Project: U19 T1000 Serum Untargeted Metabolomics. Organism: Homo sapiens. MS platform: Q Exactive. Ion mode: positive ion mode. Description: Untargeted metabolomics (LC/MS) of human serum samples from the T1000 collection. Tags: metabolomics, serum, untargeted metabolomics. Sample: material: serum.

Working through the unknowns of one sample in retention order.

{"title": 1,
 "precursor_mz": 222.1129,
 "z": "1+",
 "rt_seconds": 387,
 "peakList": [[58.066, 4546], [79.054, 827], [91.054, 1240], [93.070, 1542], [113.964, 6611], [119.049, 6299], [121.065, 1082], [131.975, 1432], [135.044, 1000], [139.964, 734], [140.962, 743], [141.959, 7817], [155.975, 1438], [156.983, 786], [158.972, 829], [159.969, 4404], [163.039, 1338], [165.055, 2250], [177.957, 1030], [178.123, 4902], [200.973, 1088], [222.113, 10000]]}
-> Tentative composition C12H16NO3+.

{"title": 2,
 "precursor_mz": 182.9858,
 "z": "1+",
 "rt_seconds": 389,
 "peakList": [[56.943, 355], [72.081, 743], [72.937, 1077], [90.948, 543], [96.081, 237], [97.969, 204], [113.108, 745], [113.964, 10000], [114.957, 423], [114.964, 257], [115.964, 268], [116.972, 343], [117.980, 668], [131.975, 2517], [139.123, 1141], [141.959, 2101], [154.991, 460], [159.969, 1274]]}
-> Reads as inorganic or metal-containing ion.

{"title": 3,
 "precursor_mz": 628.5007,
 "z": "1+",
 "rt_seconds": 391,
 "peakList": [[87.044, 580, "C4H7O2+"], [89.060, 10000, "C4H9O2+"], [90.063, 554], [131.071, 328], [133.086, 6294, "C6H13O3+"], [134.090, 500], [177.113, 1273, "C8H17O4+"], [221.139, 287], [283.176, 203], [415.255, 670, "C18H39O10+"], [416.257, 224], [442.784, 224]]}
-> Tentatively CCCCCCCCCCCCCCOCCOCCOCCOCCOCCOCCOCCOCCOCCO or a related isomer (C32H66O10, [M+NH4]+). Class: Organooxygen compounds.
Candidates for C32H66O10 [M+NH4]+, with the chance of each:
- CCCCCCCCCCCCCCOCCOCCOCCOCCOCCOCCOCCOCCOCCO, p=0.65
- other, p=0.35

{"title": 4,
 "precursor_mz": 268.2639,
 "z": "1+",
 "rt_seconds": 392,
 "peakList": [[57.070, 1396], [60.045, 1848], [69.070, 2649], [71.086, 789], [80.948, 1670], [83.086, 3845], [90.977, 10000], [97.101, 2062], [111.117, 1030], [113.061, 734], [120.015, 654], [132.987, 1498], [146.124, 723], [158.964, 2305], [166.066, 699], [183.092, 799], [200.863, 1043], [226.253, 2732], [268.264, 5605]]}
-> Tentative composition C17H34NO+.

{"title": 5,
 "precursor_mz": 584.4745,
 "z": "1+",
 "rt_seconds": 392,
 "peakList": [[87.044, 329], [89.060, 10000, "C4H9O2+"], [90.063, 319], [133.086, 6230, "C6H13O3+"], [134.090, 488], [177.113, 1691, "C8H17O4+"], [283.176, 241], [371.228, 1345, "C16H35O9+"], [372.232, 202]]}
-> Tentatively CCCCCCCCCCCCCCOCCOCCOCCOCCOCCOCCOCCOCCO or a related isomer (C30H62O9, [M+NH4]+). Class: Organooxygen compounds.
Candidates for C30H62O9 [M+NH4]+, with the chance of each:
- CCCCCCCCCCCCCCOCCOCCOCCOCCOCCOCCOCCOCCO, p=0.60
- other, p=0.40

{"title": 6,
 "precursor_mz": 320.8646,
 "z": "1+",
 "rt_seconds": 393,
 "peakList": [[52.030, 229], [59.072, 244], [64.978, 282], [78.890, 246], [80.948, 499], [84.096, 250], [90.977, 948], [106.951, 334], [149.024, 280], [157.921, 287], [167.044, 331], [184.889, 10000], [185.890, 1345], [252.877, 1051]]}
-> Reads as inorganic or metal-containing ion.

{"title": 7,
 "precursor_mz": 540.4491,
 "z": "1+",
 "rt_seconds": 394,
 "peakList": [[64.978, 320], [87.044, 384], [89.060, 10000], [90.063, 411], [133.086, 6528], [134.090, 442], [177.113, 1260], [200.953, 353], [239.149, 303], [283.175, 255], [327.202, 2627, "C14H31O8+"], [328.205, 368]]}
-> Tentatively CCCCCCCCCCCCCCOCCOCCOCCOCCOCCOCCOCCO or a related isomer (C28H58O8, [M+NH4]+). Class: Organooxygen compounds.
Candidates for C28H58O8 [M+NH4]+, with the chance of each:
- CCCCCCCCCCCCCCOCCOCCOCCOCCOCCOCCOCCO, p=0.60
- other, p=0.40

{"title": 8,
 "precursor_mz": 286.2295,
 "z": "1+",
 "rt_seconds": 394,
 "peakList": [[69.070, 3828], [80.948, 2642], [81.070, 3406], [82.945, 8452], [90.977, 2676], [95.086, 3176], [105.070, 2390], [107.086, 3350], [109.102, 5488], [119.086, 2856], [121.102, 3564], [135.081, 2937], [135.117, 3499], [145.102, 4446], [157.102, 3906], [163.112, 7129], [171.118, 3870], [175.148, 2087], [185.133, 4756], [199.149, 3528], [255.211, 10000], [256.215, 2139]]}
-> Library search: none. No confident formula. By mass alone: 171.118 C13H15+, 157.102 C12H13+, 135.117 C10H15+, 121.102 C9H13+, 119.086 C9H11+, 109.102 C8H13+, 107.086 C8H11+, 105.070 C8H9+, 95.086 C7H11+, 81.070 C6H9+, 69.070 C5H9+.

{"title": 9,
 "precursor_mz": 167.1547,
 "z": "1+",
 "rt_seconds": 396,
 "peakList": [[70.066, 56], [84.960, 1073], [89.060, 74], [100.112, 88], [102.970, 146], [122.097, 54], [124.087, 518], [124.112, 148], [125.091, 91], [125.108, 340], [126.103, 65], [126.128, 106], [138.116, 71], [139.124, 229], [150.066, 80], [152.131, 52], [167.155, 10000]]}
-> Tentative composition C10H19N2+. This spectrum alone may not be enough to confirm it.

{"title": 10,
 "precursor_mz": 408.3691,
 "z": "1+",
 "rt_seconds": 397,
 "peakList": [[57.070, 542, "C4H9+"], [69.070, 214], [71.086, 1028, "C5H11+"], [73.029, 1071, "C3H5O2+"], [85.101, 575, "C6H13+"], [89.060, 10000], [90.063, 395], [90.977, 607], [107.071, 741, "C4H11O3+"], [111.117, 214], [133.086, 4099], [151.097, 848, "C6H15O4+"], [177.113, 726], [195.123, 7529, "C8H19O5+"], [196.127, 840], [363.311, 846, "C20H43O5+ loss of C2H7N"], [398.723, 207]]}
-> Tentatively 2-[2-[2-(2-tetradecoxyethoxy)ethoxy]ethoxy]ethanol, CCCCCCCCCCCCCCOCCOCCOCCOCCO or a related isomer (C22H46O5, [M+NH4]+). Class: Organooxygen compounds.
Candidates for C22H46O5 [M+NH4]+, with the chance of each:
- 2-[2-[2-(2-tetradecoxyethoxy)ethoxy]ethoxy]ethanol, CCCCCCCCCCCCCCOCCOCCOCCOCCO, p=0.63
- other, p=0.37

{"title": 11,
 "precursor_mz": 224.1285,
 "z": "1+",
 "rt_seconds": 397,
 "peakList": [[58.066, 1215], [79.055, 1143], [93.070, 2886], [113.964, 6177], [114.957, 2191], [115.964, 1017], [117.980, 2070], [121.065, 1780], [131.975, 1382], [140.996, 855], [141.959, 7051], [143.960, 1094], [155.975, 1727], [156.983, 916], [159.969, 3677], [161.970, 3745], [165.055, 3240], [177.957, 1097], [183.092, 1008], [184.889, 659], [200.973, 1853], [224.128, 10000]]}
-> Ion formula C12H18NO3+; adduct and structure open. This scan alone may not settle the call. Some main peaks are unassigned, so the spectrum may be mixed.

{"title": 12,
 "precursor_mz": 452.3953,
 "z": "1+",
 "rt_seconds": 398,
 "peakList": [[89.060, 10000], [90.063, 474], [133.086, 6289], [134.090, 432], [151.097, 572, "C6H15O4+"], [177.113, 900], [195.123, 435, "C8H19O5+"], [239.149, 6064, "C10H23O6+"], [240.153, 663]]}
-> [M+NH4]+ of C24H50O6; probably CCCCCCCCCCCCCCOCCOCCOCCOCCOCCO or a near isomer. Class: Organooxygen compounds.
Candidates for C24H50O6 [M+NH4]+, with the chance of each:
- CCCCCCCCCCCCCCOCCOCCOCCOCCOCCO, p=0.75
- other, p=0.25

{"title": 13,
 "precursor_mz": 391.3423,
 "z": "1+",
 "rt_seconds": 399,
 "peakList": [[52.903, 345], [57.070, 1627, "C4H9+"], [71.086, 2219, "C5H11+"], [80.948, 463], [89.060, 9126], [90.063, 811], [90.977, 1566], [107.071, 1107, "C4H11O3+"], [107.967, 477], [133.086, 4858], [142.095, 337], [149.024, 10000], [150.027, 829], [151.097, 2532, "C6H15O4+"], [162.933, 356], [167.035, 817], [177.113, 473], [184.890, 1023], [195.124, 5356, "C8H19O5+"], [224.084, 327], [299.142, 352], [300.755, 327]]}
-> Ion formula C22H47O5+; adduct and structure open. Class: Organooxygen compounds.

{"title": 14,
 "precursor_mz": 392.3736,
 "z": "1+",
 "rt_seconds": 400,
 "peakList": [[52.056, 457], [57.071, 1014, "C4H9+"], [58.992, 545], [61.026, 518], [80.948, 1082], [89.060, 10000], [90.977, 1189], [91.891, 1183], [124.851, 668], [129.882, 544], [133.086, 3838], [149.024, 6235], [150.027, 1324], [151.097, 5186, "C6H15O4+"], [177.113, 628], [181.848, 674], [184.890, 2025], [195.123, 6714], [217.983, 660], [235.752, 750], [237.004, 595], [266.129, 602]]}
-> Tentatively 2-[2-(2-hexadecoxyethoxy)ethoxy]ethanol, CCCCCCCCCCCCCCCCOCCOCCOCCO or a related isomer (C22H46O4, [M+NH4]+).
Candidates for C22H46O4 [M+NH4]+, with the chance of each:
- 2-[2-(2-hexadecoxyethoxy)ethoxy]ethanol, CCCCCCCCCCCCCCCCOCCOCCOCCO, p=0.54
- other, p=0.46

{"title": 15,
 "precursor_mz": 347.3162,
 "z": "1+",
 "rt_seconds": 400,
 "peakList": [[63.044, 406, "C2H7O2+"], [64.978, 550], [73.029, 409, "C3H5O2+"], [80.948, 659], [82.945, 464], [83.948, 378], [89.060, 10000], [90.063, 431], [90.977, 4924], [91.890, 665], [107.070, 414, "C4H11O3+"], [118.140, 366], [133.086, 937], [134.130, 381], [151.097, 6597, "C6H15O4+"], [158.965, 941], [184.890, 401], [218.749, 402], [225.790, 493], [234.928, 362], [236.246, 472], [331.199, 381]]}
-> [M+H]+ of C20H42O4; probably 2-[2-(2-tetradecoxyethoxy)ethoxy]ethanol, CCCCCCCCCCCCCCOCCOCCOCCO or a near isomer. Class: Organooxygen compounds.
Candidates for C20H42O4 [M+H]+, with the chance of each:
- 2-[2-(2-tetradecoxyethoxy)ethoxy]ethanol, CCCCCCCCCCCCCCOCCOCCOCCO, p=0.72
- other, p=0.28

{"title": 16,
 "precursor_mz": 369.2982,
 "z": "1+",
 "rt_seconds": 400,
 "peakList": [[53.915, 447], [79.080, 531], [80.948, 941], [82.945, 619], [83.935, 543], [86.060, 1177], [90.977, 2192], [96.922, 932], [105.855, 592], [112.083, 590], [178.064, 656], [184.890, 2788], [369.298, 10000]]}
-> Ion formula C20H42NaO4+; adduct and structure open. Another ion of the same compound would help confirm this.

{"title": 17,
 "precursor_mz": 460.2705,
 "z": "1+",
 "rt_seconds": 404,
 "peakList": [[50.031, 340], [69.034, 498, "C4H5O+"], [80.948, 539], [90.977, 988], [91.891, 518], [107.086, 714, "C8H11+"], [107.967, 498], [119.086, 10000, "C9H11+"], [120.089, 958], [135.081, 2585, "C9H11O+"], [137.906, 453], [155.892, 436], [158.965, 443], [184.890, 1234], [399.885, 521], [429.194, 471]]}
-> Ion formula C26H38NO6+; adduct and structure open. This scan alone may not settle the call.

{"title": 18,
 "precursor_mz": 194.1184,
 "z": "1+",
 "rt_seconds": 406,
 "peakList": [[51.063, 151], [51.066, 163], [58.066, 1475, "C3H8N+"], [59.053, 161], [60.045, 488, "C2H6NO+"], [89.060, 1927], [93.070, 720, "C7H9+"], [94.954, 245], [107.086, 443, "C8H11+ loss of C3H5NO2"], [107.991, 231], [119.142, 203], [131.951, 368], [133.086, 536], [135.044, 5205, "C8H7O2+ loss of C3H9N"], [135.117, 3430, "C10H15+ loss of CHNO2"], [136.048, 302], [136.088, 212], [166.000, 203], [172.978, 304], [194.118, 10000, "C11H16NO2+ (precursor)"]]}
-> Tentative composition C11H16NO2+.
Candidates, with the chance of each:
- (3-carboxyphenyl)methyl-trimethylazanium, C[N+](C)(C)Cc1cccc(C(=O)O)c1 as [M]+, p=0.30
- (4-carboxyphenyl)methyl-trimethylazanium, C[N+](C)(C)Cc1ccc(C(=O)O)cc1 as [M]+, p=0.17
- 1,3-Benzodioxolylbutanamine, CCC(N)Cc1ccc2c(c1)OCO2 as [M+H]+, p=0.07
- other, p=0.46

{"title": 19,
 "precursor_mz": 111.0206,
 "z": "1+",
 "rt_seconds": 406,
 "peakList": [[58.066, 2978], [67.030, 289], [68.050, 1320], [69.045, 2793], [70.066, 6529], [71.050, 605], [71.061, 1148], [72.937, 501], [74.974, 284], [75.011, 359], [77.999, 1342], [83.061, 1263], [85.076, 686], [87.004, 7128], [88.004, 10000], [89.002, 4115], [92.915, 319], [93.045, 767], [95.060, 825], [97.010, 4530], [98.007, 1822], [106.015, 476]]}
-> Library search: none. No confident formula.

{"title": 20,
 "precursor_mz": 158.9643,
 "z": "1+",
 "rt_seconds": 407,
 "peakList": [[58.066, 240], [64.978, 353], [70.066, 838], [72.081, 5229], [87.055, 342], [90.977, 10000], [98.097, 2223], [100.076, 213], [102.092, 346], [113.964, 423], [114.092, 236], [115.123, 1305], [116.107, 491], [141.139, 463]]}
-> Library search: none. No confident formula.

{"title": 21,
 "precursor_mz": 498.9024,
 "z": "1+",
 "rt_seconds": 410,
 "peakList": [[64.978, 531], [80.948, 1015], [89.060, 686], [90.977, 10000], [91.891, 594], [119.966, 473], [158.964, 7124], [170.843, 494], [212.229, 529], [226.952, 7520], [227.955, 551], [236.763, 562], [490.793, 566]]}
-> Likely salt cluster ion: C7H3O10F6Na6+.

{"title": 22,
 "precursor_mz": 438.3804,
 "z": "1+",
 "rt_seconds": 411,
 "peakList": [[51.983, 553], [61.980, 631], [80.948, 1636], [89.060, 10000], [90.977, 5356], [107.967, 793], [133.086, 6665], [145.183, 682], [158.964, 1539], [173.203, 773], [184.890, 904], [239.149, 4265, "C10H23O6+"]]}
-> C23H52NO6+; most likely C23H48O6 as [M+NH4]+. No structure assigned. Class: Organooxygen compounds. This scan alone may not settle the call.
Candidates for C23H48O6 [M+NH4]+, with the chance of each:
- 2-[2-[2-[2-(2-tridecoxyethoxy)ethoxy]ethoxy]ethoxy]ethanol, CCCCCCCCCCCCCOCCOCCOCCOCCOCCO, p=0.25
- CCCCCCCCCCCC(C)OCCOCCOCCOCCOCCO (in silico), p=0.06
- other, p=0.69
